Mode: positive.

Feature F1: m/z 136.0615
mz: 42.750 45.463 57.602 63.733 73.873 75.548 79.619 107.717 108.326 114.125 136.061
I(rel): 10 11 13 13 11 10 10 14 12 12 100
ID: Best ion formula, uncertain: C5H6N5+. This scan alone may not settle the call. Some main peaks are unassigned, so the spectrum may be mixed. Elutes at 6.2 min. Energy setting: 50.

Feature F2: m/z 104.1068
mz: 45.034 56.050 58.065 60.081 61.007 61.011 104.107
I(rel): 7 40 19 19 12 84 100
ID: The ion is C5H14NO+. The spectrum may be mixed. Elutes at 6.2 min. Energy setting: 50.

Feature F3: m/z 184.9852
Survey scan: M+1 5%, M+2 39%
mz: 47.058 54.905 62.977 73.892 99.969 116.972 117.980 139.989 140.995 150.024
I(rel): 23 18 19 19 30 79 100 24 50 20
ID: Reads as inorganic or metal-containing ion. Estimated probability 0.80. Elutes at 6.3 min. Energy setting: 50.

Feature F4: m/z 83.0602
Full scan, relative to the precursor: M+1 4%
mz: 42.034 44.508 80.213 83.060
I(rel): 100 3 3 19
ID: The ion is C4H7N2+. This scan alone may not settle the call. Estimated probability 0.98. Elutes at 6.3 min. Energy setting: 50.
Fragment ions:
  42.034: C2H4N+ (C2H3N lost)
  83.060: precursor

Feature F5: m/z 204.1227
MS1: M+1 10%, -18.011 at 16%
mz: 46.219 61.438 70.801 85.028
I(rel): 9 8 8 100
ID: The ion is C9H18NO4+. This scan alone may not settle the call. Estimated probability 0.98. Elutes at 6.3 min. Energy setting: 50.
Fragment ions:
  85.028: C4H5O2+ (C5H13NO2 lost)

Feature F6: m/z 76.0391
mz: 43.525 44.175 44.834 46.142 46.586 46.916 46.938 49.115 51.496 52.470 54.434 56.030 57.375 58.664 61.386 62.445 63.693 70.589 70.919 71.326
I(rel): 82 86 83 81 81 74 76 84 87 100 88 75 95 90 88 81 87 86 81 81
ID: Best ion formula, uncertain: C2H6NO2+. Some main peaks are unassigned, so the spectrum may be mixed. Elutes at 6.3 min. Energy setting: 50.

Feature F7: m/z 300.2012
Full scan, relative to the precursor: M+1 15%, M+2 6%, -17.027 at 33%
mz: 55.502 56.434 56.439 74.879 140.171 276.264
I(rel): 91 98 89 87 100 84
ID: Best ion formula, uncertain: C12H30NO7+. This scan alone may not settle the call. Some main peaks are unassigned, so the spectrum may be mixed. Elutes at 6.3 min. Energy setting: 50.

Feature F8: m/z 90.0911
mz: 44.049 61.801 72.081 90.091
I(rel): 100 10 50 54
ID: Likely formula C4H11NO ([M+H]+, ion C4H12NO+). Class: Organonitrogen compounds. Estimated probability 0.99. The spectrum may be mixed. Elutes at 6.3 min. Energy setting: 50.
Fragment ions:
  44.049: C2H6N+ (C2H6O lost)
  72.081: C4H10N+ (H2O lost)
  90.091: precursor
Ranked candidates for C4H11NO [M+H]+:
  2-(ethylamino)ethanol, CCNCCO: 0.27
  Dimethylethanolamine, CN(C)CCO: 0.25
  3-(methylamino)propan-1-ol, CNCCCO: 0.05
  not listed: 0.43

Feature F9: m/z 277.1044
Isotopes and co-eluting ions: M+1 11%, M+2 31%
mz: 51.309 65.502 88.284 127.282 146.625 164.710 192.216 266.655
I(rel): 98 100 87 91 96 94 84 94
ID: The ion is C10H22KO6+. Another ion of the same compound would help confirm this. Some main peaks are unassigned, so the spectrum may be mixed. Elutes at 6.3 min. Energy setting: 50.

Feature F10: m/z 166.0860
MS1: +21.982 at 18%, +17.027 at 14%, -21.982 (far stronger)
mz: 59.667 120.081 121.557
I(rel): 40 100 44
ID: Likely formula C9H11NO2 ([M+H]+, ion C9H12NO2+). This scan alone may not settle the call. Estimated probability 0.79. Elutes at 6.3 min. Energy setting: 50.
Fragment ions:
  120.081: C8H10N+ (CH2O2 lost)
Ranked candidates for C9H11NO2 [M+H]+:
  Phenylalanine, NC(Cc1ccccc1)C(=O)O: 0.13
  not listed: 0.87

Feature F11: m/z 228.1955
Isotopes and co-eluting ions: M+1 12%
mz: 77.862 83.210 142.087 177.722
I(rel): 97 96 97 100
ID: The ion is C13H26NO2+. This scan alone may not settle the call. Elutes at 6.3 min. Energy setting: 50.

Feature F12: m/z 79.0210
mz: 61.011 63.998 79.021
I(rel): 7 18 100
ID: [M+H]+ of C2H6OS: Dimethyl sulfoxide, C[S+](C)[O-]. Estimated probability 0.90. Elutes at 6.3 min. Energy setting: 50.
Fragment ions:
  61.011: C2H5S+ (H2O lost)
  79.021: precursor
Ranked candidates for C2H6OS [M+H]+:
  Dimethyl sulfoxide, C[S+](C)[O-]: 0.90
  not listed: 0.10

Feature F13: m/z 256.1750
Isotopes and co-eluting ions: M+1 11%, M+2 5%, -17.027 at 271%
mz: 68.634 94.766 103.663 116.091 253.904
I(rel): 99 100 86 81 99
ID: The ion is C10H26NO6+. Another ion of the same compound would help confirm this. Some main peaks are unassigned, so the spectrum may be mixed. Elutes at 6.3 min. Energy setting: 50.

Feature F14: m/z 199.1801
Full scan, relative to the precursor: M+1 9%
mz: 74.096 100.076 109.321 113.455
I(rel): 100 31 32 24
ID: Likely formula C11H22N2O ([M+H]+, ion C11H23N2O+). Class: Organic carbonic acids and derivatives. Estimated probability 0.89. Elutes at 6.3 min. Energy setting: 50.
Fragment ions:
  74.096: C4H12N+ (C7H11NO lost)
  100.076: C5H10NO+ (C6H13N lost)
Ranked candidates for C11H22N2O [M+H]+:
  3-cyclohexyl-1,1-diethylurea, CCN(CC)C(=O)NC1CCCCC1: 0.22
  not listed: 0.78

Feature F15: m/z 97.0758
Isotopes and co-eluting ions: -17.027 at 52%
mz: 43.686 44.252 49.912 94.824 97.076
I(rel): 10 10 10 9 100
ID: The ion is C5H9N2+. This scan alone may not settle the call. Elutes at 6.3 min. Energy setting: 50.

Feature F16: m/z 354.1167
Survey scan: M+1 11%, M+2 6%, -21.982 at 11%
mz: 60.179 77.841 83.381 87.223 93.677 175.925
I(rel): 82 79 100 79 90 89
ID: The ion is C12H21KN5O5+. Another ion of the same compound would help confirm this. Some main peaks are unassigned, so the spectrum may be mixed. Elutes at 6.3 min. Energy setting: 50.

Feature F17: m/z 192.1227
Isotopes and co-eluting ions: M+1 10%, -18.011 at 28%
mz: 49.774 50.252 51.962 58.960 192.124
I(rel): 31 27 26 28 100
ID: The ion is C8H18NO4+. This scan alone may not settle the call. Some main peaks are unassigned, so the spectrum may be mixed. Elutes at 6.3 min. Energy setting: 50.

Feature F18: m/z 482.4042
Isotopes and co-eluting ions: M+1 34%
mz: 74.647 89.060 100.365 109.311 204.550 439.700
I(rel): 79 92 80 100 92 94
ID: Best ion formula, uncertain: C25H56NO7+. This scan alone may not settle the call. Some main peaks are unassigned, so the spectrum may be mixed. Elutes at 6.3 min. Energy setting: 50.

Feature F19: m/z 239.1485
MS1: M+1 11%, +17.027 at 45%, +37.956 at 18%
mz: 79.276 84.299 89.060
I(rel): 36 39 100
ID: [M+H]+ of C10H22O6, probably pentaethylene glycol, OCCOCCOCCOCCOCCO. Class: Organooxygen compounds. This scan alone may not settle the call. Estimated probability 0.74. Elutes at 6.3 min. Energy setting: 50.
Fragment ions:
  89.060: C4H9O2+ (piece *CCOCCO)
Ranked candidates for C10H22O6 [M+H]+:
  pentaethylene glycol, OCCOCCOCCOCCOCCO: 0.74
  not listed: 0.26

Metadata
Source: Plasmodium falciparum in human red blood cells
Acquired on: Thermo Orbitrap Exploris 240
Strain: PfD7-GFP
Health: infected
Material: red blood cells
Time: 8 h
Dose: 41 µM
This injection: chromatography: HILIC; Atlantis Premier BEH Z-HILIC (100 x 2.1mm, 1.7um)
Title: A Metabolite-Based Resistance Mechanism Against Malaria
